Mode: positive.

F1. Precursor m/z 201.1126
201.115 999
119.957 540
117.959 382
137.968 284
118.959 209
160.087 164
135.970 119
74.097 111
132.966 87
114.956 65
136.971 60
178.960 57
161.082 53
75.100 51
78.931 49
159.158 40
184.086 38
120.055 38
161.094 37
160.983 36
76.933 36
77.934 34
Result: Reads as inorganic or metal-containing ion. This scan alone may not settle the call. RT 558 s.

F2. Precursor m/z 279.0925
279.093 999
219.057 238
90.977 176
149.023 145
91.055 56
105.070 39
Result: Ion formula C18H16OP+; adduct and structure open. This scan alone may not settle the call. RT 563 s.

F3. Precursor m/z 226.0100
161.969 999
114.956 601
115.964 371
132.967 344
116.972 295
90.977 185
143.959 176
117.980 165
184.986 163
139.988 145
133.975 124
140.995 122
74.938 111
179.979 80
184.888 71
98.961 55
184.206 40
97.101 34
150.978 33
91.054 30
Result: Reads as inorganic or metal-containing ion. RT 556 s.

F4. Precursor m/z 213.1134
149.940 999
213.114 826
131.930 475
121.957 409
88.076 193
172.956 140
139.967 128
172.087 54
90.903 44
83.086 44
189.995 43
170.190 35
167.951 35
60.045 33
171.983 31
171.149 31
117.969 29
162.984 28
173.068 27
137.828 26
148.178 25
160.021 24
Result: Reads as inorganic or metal-containing ion. This scan alone may not settle the call. RT 567 s.

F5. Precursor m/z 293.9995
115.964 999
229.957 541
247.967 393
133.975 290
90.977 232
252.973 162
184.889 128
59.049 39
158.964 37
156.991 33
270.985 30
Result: Reads as inorganic or metal-containing ion. RT 562 s.

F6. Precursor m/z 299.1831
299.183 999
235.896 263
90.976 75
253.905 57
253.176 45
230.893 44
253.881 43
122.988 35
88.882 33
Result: Reads as inorganic or metal-containing ion. RT 556 s.

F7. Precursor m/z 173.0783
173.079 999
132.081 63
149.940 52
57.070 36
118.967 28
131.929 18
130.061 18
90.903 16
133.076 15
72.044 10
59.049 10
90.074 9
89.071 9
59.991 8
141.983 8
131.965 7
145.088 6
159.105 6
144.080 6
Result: Reads as inorganic or metal-containing ion. This scan alone may not settle the call. RT 567 s.

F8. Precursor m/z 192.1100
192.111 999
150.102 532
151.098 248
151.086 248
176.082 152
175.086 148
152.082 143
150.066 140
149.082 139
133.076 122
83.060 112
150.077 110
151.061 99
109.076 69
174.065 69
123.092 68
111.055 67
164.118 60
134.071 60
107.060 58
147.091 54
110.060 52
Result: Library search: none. No confident formula. RT 574 s.

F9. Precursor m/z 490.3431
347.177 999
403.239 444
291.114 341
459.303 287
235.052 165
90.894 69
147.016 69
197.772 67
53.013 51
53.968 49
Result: Ion formula probably C29H49NO3P+. This ion alone may not settle the call. RT 569 s.
Annotated peaks: 291.114 C16H20O3P+; 347.177 C20H28O3P+; 403.239 C24H36O3P+; 459.303 C28H44O3P+

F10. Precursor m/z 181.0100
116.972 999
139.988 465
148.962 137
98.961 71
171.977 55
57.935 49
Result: Reads as inorganic or metal-containing ion. RT 572 s.

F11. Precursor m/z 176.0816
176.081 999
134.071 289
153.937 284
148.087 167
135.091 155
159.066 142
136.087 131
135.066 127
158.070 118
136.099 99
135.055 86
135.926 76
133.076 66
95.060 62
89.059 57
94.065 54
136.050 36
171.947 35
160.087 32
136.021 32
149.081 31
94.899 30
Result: Ion formula C9H10N3O+; adduct and structure open. RT 559 s.

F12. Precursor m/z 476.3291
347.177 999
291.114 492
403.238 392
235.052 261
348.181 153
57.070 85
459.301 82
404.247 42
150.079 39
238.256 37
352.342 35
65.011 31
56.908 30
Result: Tentatively bis(2,4-ditert-butylphenyl) hydrogen phosphite, CC(C)(C)c1ccc(OP(O)Oc2ccc(C(C)(C)C)cc2C(C)(C)C)c(C(C)(C)C)c1 (C28H43O3P, [M+NH4]+). RT 568 s.
Annotated peaks: 57.070 C4H9+; 291.114 C16H20O3P+; 347.177 C20H28O3P+; 403.238 C24H36O3P+; 459.301 C28H44O3P+
Ranked candidates for C28H43O3P [M+NH4]+: bis(2,4-ditert-butylphenyl) hydrogen phosphite, CC(C)(C)c1ccc(OP(O)Oc2ccc(C(C)(C)C)cc2C(C)(C)C)c(C(C)(C)C)c1 58%; other 42%

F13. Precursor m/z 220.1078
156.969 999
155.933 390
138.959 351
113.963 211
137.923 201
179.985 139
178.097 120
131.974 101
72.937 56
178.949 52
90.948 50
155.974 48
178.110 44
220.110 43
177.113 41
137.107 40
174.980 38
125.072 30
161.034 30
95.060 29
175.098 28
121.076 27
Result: Ion formula probably C14H15NNa+. This ion alone may not settle the call. Some main peaks are unassigned, so the spectrum may be mixed. RT 557 s.

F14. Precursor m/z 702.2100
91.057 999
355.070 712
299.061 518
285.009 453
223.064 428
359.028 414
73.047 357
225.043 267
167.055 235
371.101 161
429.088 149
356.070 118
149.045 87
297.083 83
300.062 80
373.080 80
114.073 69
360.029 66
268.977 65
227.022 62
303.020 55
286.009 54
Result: Reads as siloxane background ion. RT 574 s.

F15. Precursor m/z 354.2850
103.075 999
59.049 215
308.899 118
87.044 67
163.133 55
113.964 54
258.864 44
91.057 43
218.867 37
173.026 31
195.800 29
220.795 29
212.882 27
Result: Ion C17H40NO6+, likely [M+NH4]+ of C17H36O6; structure open. Class: Organooxygen compounds. RT 561 s.
Annotated peaks: 59.049 C3H7O+; 87.044 C4H7O2+; 103.075 C5H11O2+; 163.133 C8H19O3+
Ranked candidates for C17H36O6 [M+NH4]+: CCCCOCCOCCOCOCCOCCOCCCC 21%; CCCCCCOCCOCCOCCOCCOCCOC 7%; other 72%

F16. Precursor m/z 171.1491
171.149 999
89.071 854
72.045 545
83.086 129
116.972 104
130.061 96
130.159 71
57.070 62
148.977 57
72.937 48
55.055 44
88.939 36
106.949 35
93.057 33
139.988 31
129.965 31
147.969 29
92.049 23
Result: Tentatively 3-Cyclohexyl-1,1-dimethylurea, CN(C)C(=O)NC1CCCCC1 (C9H18N2O, [M+H]+). RT 570 s.
Annotated peaks: 55.055 C4H7+; 57.070 C4H9+; 72.045 C3H6NO+; 83.086 C6H11+; 89.071 C3H9N2O+; 171.149 C9H19N2O+ (precursor)
Ranked candidates for C9H18N2O [M+H]+: 3-Cyclohexyl-1,1-dimethylurea, CN(C)C(=O)NC1CCCCC1 53%; other 47%

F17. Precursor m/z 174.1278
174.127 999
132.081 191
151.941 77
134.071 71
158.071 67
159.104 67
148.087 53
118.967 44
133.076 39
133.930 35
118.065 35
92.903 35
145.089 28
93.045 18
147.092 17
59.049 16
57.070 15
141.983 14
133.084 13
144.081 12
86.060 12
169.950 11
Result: Tentatively 2,2,4-Trimethyl-1,2-dihydroquinoline, CC1=CC(C)(C)Nc2ccccc21 (C12H15N, [M+H]+). RT 575 s.

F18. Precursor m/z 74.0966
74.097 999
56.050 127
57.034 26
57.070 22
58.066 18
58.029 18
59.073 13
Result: Ion formula probably C4H12N+. May be an in-source fragment. RT 557 s.

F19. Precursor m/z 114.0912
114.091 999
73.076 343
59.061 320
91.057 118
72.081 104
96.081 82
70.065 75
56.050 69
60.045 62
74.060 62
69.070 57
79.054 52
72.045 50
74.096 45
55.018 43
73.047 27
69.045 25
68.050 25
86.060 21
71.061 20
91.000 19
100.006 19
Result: Ion C6H12NO+, likely [M+H]+ of C6H11NO; structure open. RT 570 s.

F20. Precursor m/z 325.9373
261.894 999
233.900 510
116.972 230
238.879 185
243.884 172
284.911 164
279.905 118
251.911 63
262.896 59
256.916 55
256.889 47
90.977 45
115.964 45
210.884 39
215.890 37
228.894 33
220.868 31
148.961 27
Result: Reads as inorganic or metal-containing ion. RT 563 s.

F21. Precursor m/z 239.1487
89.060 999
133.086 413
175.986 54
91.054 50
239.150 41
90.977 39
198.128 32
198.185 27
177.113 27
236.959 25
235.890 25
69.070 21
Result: Tentatively pentaethylene glycol, OCCOCCOCCOCCOCCO (C10H22O6, [M+H]+). Class: Organooxygen compounds. RT 570 s.
Annotated peaks: 89.060 C4H9O2+; 91.054 C7H7+; 133.086 C6H13O3+; 239.150 C10H23O6+ (precursor)
Ranked candidates for C10H22O6 [M+H]+: pentaethylene glycol, OCCOCCOCCOCCOCCO 66%; other 34%

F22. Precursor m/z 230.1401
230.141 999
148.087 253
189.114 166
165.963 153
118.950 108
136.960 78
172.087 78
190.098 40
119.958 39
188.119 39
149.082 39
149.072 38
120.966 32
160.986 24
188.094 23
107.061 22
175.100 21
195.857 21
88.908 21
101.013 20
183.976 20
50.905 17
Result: Ion formula C12H16N5+; adduct and structure open. This scan alone may not settle the call. RT 569 s.
Annotated peaks: 107.061 C6H7N2+; 148.087 C8H10N3+; 149.082 C7H9N4+; 172.087 C10H10N3+; 188.094 C9H10N5+; 188.119 C11H14N3+; 189.114 C10H13N4+; 230.141 C12H16N5+ (precursor)

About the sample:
Mass spectrometer: Q Exactive
Method: C18 RP-UHPLC positive, Q Exactive
Run type: blank
Study: cheese cultures - Jan 2018
Keywords: cheese, bacteria, fungi, untargeted
MassIVE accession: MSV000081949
